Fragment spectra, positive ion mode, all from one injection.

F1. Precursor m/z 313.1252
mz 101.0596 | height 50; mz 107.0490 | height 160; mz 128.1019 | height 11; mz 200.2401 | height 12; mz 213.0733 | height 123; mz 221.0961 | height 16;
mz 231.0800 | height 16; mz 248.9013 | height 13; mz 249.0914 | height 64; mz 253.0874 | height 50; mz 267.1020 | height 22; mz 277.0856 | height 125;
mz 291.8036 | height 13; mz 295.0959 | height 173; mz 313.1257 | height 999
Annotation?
Small ions: 107.0490 C7H7O+, 101.0596 C5H9O2+. It comes off at 3.5 min.

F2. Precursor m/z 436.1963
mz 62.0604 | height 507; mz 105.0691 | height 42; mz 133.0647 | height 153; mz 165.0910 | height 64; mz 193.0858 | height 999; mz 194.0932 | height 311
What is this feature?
Formula candidates: C22H30NO8+ (score 0.84, explains 76%). Assuming C22H30NO8+: fragments: 193.0858 C11H13O3+, 165.0910 C10H13O2+, 133.0647 C9H9O+, 105.0691 C8H9+. It comes off at 3.4 min.

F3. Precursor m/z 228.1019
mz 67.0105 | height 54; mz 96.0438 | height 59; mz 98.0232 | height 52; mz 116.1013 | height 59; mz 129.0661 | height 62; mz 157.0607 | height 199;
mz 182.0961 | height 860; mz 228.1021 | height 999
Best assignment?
C14H14NO2+; most likely C14H13NO2 as [M+H]+. No structure assigned. It comes off at 3.7 min.
Fragment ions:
  96.0438 = C5H6NO+ loss of C9H8O
  98.0232 = C4H4NO2+ loss of C10H10
  182.0961 = C13H12N+ loss of CH2O2
  228.1021 = precursor

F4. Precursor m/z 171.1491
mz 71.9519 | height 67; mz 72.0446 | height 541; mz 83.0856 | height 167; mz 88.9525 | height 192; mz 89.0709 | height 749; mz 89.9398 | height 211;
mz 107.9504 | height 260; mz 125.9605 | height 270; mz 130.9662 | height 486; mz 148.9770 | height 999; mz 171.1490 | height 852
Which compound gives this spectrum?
Ion formula probably C9H19N2O+. It comes off at 3.6 min.

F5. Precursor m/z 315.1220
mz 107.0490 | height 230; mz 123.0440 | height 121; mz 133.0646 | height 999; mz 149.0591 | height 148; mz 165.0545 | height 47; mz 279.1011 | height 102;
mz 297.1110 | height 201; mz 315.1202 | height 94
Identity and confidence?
Tentatively 6-Hydroxyenterolactone, O=C1OCC(Cc2cccc(O)c2)C1Cc1cc(O)ccc1O or a related isomer (C18H18O5, [M+H]+). It comes off at 3.6 min.
Fragment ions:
  107.0490 = C7H7O+
  123.0440 = C7H7O2+ loss of C11H12O3
  133.0646 = C9H9O+ loss of C9H10O4
  149.0591 = C9H9O2+ loss of C9H10O3
  165.0545 = C9H9O3+ loss of C9H10O2
  279.1011 = C18H15O3+ loss of 2 H2O
  297.1110 = C18H17O4+ loss of H2O
  315.1202 = precursor
Structure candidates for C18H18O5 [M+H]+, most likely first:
  5-Hydroxyenterolactone, O=C1OCC(Cc2cccc(O)c2)C1Cc1cc(O)cc(O)c1: 0.26
  4'-Hydroxyenterolactone, O=C1OCC(Cc2ccc(O)c(O)c2)C1Cc1cccc(O)c1: 0.10
  4-Hydroxyenterolactone, O=C1OCC(Cc2cccc(O)c2)C1Cc1ccc(O)c(O)c1: 0.08
  6'-Hydroxyenterolactone, O=C1OCC(Cc2cc(O)ccc2O)C1Cc1cccc(O)c1: 0.04
  6-Hydroxyenterolactone, O=C1OCC(Cc2cccc(O)c2)C1Cc1cc(O)ccc1O: 0.04
  none of these: 0.48

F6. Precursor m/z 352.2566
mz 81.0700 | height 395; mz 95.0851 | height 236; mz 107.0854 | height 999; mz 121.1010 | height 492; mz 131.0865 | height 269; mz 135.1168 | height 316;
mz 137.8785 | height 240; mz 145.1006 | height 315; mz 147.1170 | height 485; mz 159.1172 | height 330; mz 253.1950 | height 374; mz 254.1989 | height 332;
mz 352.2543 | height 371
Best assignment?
Small ions: 147.1170 C11H15+, 145.1006 C11H13+, 135.1168 C10H15+, 121.1010 C9H13+, 107.0854 C8H11+, 95.0851 C7H11+, 81.0700 C6H9+. It comes off at 3.4 min.

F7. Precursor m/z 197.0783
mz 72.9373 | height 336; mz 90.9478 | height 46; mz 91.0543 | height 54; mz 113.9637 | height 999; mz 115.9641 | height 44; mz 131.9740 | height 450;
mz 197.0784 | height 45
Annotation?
Reads as inorganic or metal-containing ion. It comes off at 3.4 min.

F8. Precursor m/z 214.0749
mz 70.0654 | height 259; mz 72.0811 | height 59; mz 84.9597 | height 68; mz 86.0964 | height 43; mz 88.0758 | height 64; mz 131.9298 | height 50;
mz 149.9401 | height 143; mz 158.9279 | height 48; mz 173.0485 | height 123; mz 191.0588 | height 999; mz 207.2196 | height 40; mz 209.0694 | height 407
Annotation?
Small ions: 88.0758 C4H10NO+, 72.0811 C4H10N+, 70.0654 C4H8N+. It comes off at 3.6 min.

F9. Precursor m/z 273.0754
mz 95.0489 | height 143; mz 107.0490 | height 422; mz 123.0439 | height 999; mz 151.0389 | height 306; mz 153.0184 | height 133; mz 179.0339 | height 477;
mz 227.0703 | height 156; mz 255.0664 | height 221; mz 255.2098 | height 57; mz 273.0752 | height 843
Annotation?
Tentatively BIDD:ER0071, O=C1c2c(O)cc(O)cc2OCC1c1ccc(O)cc1 or a related isomer (C15H12O5, [M+H]+). Likely class: Isoflavonoids. It comes off at 4.0 min.
Fragment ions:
  95.0489 = C6H7O+ loss of C9H6O4
  107.0490 = C7H7O+ loss of C8H6O4
  123.0439 = C7H7O2+ loss of C8H6O3
  151.0389 = C8H7O3+ loss of C7H6O2
  153.0184 = C7H5O4+ loss of C8H8O
  179.0339 = C9H7O4+ loss of C6H6O
  227.0703 = C14H11O3+ loss of CH2O2
  273.0752 = precursor
Structure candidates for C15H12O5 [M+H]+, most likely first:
  BIDD:ER0071, O=C1c2c(O)cc(O)cc2OCC1c1ccc(O)cc1: 0.42
  6-Hydroxydihydrodaidzein, O=C1c2cc(O)c(O)cc2OCC1c1ccc(O)cc1: 0.18
  8-Hydroxydihydrodaidzein, O=C1c2ccc(O)c(O)c2OCC1c1ccc(O)cc1: 0.05
  7,8-dihydroxy-3-(4-hydroxyphenyl)-3,4-dihydrochromen-2-one, O=C1Oc2c(ccc(O)c2O)CC1c1ccc(O)cc1: 0.04
  none of these: 0.31

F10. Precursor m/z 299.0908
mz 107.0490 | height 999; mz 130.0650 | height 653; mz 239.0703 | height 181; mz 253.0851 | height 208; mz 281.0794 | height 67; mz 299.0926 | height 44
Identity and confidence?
C17H15O5+; most likely C17H14O5 as [M+H]+. No structure assigned. It comes off at 3.5 min.
Fragment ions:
  107.0490 = C7H7O+ loss of C10H8O4
  239.0703 = C15H11O3+ loss of C2H4O2
  253.0851 = C16H13O3+ loss of CH2O2
  299.0926 = precursor
Structure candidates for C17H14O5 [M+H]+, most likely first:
  O=C1C=C(c2ccc(O)cc2O)C(Cc2ccc(O)cc2)O1: 0.50
  Eutypoid D, O=C1OCC(Cc2ccc(O)cc2)=C1c1cc(O)cc(O)c1: 0.04
  O=C(O)C=C1c2ccc(O)cc2OC1Cc1ccc(O)cc1: 0.04
  none of these: 0.42

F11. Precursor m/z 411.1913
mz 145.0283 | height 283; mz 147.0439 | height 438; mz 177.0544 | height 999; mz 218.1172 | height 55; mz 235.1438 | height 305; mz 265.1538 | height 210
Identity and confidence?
[M+H]+ of C23H26N2O5, probably COc1cc(C=CC(=O)NCCCCNC(=O)C=Cc2ccc(O)cc2)ccc1O. Likely class: Cinnamic acids and derivatives. It comes off at 3.7 min.
Fragment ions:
  145.0283 = C9H5O2+
  147.0439 = C9H7O2+ coumaroyl acylium
  177.0544 = C10H9O3+ feruloyl acylium
  218.1172 = C13H16NO2+ from *CCCCNC(=O)C=Cc1ccc(O)cc1
  235.1438 = C13H19N2O2+ from *NCCCCNC(=O)C=Cc1ccc(O)cc1
  265.1538 = C14H21N2O3+ loss of C9H6O2
Structure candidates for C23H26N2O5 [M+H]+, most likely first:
  COc1cc(C=CC(=O)NCCCCNC(=O)C=Cc2ccc(O)cc2)ccc1O: 0.72
  Coumaroyl feruloylputrescine, COc1cc(C=CC(=O)N(CCCCN)C(=O)C=Cc2ccc(O)cc2)ccc1O: 0.04
  none of these: 0.24

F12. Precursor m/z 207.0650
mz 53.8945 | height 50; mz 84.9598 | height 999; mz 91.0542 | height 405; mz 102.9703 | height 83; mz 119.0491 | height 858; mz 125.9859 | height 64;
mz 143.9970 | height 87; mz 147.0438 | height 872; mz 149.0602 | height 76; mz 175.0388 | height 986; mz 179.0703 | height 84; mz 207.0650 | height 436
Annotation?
[M+H-H2O]+ of C11H12O5; best candidate, uncertain: Sinapic acid, COc1cc(C=CC(=O)O)cc(OC)c1O. Likely class: Cinnamic acids and derivatives. It comes off at 4.0 min.
Fragment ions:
  91.0542 = C7H7+ loss of C4H4O4
  119.0491 = C8H7O+ loss of C3H4O3
  147.0438 = C9H7O2+ loss of C2H4O2
  149.0602 = C9H9O2+ loss of C2H2O2
  175.0388 = C10H7O3+ loss of CH4O
  179.0703 = C10H11O3+ loss of CO
  207.0650 = precursor
Structure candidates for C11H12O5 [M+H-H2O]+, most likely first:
  Sinapic acid, COc1cc(C=CC(=O)O)cc(OC)c1O: 0.64
  none of these: 0.36

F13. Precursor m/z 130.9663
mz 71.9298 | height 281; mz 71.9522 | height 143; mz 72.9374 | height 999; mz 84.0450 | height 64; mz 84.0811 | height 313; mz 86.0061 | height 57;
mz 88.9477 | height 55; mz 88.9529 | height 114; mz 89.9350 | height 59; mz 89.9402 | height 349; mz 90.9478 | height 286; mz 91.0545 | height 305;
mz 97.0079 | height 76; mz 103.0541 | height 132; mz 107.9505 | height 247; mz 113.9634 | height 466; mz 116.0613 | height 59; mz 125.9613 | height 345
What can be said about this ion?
Reads as inorganic or metal-containing ion. It comes off at 3.6 min.

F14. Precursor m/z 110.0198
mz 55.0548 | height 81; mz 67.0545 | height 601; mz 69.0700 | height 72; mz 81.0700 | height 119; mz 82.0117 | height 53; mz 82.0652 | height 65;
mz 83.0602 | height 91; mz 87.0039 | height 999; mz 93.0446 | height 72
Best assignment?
Reads as magnesium adduct ion (MgC2H4N3O+). This scan alone may not settle the call. It comes off at 3.7 min.

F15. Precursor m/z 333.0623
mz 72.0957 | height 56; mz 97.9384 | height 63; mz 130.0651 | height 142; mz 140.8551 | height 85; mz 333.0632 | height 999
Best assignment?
Composition C12H14N4NaO4S+; not identified further. Another ion of the same compound would help confirm this. It comes off at 3.8 min.

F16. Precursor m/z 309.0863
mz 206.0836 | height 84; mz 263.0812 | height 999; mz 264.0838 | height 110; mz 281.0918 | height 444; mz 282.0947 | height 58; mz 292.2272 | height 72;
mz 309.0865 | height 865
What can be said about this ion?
[M+H]+ of C17H12N2O4, probably Flazin, O=C(O)c1cc2c([nH]c3ccccc32)c(-c2ccc(CO)o2)n1. It comes off at 3.8 min.
Fragment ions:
  263.0812 = C16H11N2O2+ loss of CH2O2
  281.0918 = C16H13N2O3+ loss of CO
  309.0865 = precursor
Structure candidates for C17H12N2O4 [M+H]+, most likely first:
  Flazin, O=C(O)c1cc2c([nH]c3ccccc32)c(-c2ccc(CO)o2)n1: 0.74
  none of these: 0.26

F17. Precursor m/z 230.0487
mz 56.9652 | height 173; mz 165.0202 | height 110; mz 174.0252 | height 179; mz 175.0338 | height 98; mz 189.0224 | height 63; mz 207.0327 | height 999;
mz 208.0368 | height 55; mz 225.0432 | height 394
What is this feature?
Reads as siloxane background ion. It comes off at 3.6 min.

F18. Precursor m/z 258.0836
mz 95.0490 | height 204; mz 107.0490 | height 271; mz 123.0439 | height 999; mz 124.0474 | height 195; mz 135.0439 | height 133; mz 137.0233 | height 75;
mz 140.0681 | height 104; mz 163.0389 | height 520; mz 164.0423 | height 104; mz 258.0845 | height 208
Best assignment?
[M+H]+ of C15H12O4, probably Dihydrodaidzein, O=C1c2ccc(O)cc2OCC1c1ccc(O)cc1. Likely class: Isoflavonoids. The selected precursor is its M+1 isotope peak. It comes off at 3.6 min.

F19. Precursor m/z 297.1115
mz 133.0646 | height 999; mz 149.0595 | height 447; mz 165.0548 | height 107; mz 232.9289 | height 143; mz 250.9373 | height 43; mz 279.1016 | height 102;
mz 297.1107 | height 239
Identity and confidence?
Composition C18H17O4+; not identified further. It comes off at 3.6 min.
Fragment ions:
  133.0646 = C9H9O+ loss of C9H8O3
  149.0595 = C9H9O2+ loss of C9H8O2
  165.0548 = C9H9O3+ loss of C9H8O
  279.1016 = C18H15O3+ loss of H2O
  297.1107 = precursor
Structure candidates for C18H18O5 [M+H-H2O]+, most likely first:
  4-Hydroxyenterolactone, O=C1OCC(Cc2cccc(O)c2)C1Cc1ccc(O)c(O)c1: 0.24
  5-Hydroxyenterolactone, O=C1OCC(Cc2cccc(O)c2)C1Cc1cc(O)cc(O)c1: 0.20
  6-Hydroxyenterolactone, O=C1OCC(Cc2cccc(O)c2)C1Cc1cc(O)ccc1O: 0.09
  2-Hydroxyenterolactone, O=C1OCC(Cc2cccc(O)c2)C1Cc1cccc(O)c1O: 0.04
  none of these: 0.43

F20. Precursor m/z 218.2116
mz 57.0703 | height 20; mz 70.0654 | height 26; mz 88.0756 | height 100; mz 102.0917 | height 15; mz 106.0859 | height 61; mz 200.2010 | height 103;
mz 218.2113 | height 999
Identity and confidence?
[M+H]+ of C12H27NO2; best candidate, uncertain: 2-[2-hydroxyethyl(octyl)amino]ethanol, CCCCCCCCN(CCO)CCO. Likely class: Organonitrogen compounds. It comes off at 3.4 min.
Fragment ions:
  57.0703 = C4H9+ loss of C8H19NO2
  70.0654 = C4H8N+ loss of C8H20O2
  88.0756 = C4H10NO+ loss of C8H18O
  102.0917 = C5H12NO+ loss of C7H16O
  106.0859 = C4H12NO2+ loss of C8H16
  200.2010 = C12H26NO+ loss of H2O
  218.2113 = precursor
Structure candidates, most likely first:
  2-[2-hydroxyethyl(octyl)amino]ethanol, CCCCCCCCN(CCO)CCO as [M+H]+: 0.59
  Dodecanoic acid, CCCCCCCCCCCC(=O)O as [M+NH4]+: 0.07
  none of these: 0.34

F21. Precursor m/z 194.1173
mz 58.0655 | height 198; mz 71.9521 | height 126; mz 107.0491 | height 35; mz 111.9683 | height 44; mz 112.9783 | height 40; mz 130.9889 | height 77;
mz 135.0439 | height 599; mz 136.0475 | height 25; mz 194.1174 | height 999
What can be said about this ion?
C11H16NO2+; most likely C11H16NO2 as [M]+. No structure assigned. It comes off at 3.7 min.
Fragment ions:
  58.0655 = C3H8N+ loss of C8H8O2
  107.0491 = C7H7O+ loss of C4H9NO
  135.0439 = C8H7O2+ loss of C3H9N
  194.1174 = precursor
Structure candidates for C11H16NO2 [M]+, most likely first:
  (4-carboxyphenyl)methyl-trimethylazanium, C[N+](C)(C)Cc1ccc(C(=O)O)cc1: 0.48
  (3-carboxyphenyl)methyl-trimethylazanium, C[N+](C)(C)Cc1cccc(C(=O)O)c1: 0.03
  none of these: 0.49

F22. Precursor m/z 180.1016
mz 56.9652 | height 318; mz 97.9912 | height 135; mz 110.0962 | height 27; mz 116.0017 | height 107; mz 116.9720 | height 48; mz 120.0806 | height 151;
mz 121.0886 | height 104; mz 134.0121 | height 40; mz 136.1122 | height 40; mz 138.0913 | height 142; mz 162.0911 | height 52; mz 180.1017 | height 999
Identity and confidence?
Composition C10H14NO2+; not identified further. It comes off at 3.7 min.

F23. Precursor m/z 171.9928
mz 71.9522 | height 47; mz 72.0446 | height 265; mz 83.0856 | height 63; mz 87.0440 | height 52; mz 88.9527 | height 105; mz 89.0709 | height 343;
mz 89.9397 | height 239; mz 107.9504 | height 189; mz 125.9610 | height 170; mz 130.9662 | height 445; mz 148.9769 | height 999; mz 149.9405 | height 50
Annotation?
Reads as inorganic or metal-containing ion. It comes off at 3.9 min.

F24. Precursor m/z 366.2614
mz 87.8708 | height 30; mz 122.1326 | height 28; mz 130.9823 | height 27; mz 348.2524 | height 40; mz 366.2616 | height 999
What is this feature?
Ion formula probably C19H37NNaO4+. This scan alone may not settle the call. It comes off at 3.9 min.

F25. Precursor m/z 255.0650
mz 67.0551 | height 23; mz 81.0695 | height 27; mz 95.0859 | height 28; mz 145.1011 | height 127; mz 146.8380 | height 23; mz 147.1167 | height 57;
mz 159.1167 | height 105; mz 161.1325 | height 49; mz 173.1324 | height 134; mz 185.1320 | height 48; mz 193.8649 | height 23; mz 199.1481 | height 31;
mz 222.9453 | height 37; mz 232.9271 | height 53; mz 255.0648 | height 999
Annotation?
Composition C15H11O4+; not identified further. Another ion of the same compound would help confirm this. It comes off at 4.0 min.

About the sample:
Source: Rattus
Mass spectrometer: Q Exactive
Preparation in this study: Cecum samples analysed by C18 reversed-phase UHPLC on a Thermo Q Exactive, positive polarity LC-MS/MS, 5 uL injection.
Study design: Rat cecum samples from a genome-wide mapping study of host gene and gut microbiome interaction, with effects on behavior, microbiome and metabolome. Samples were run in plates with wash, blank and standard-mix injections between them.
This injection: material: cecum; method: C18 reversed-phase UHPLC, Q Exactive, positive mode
Project: SEED - Rat Cecum
Keywords: SEED, CMI, rat, cecum
MassIVE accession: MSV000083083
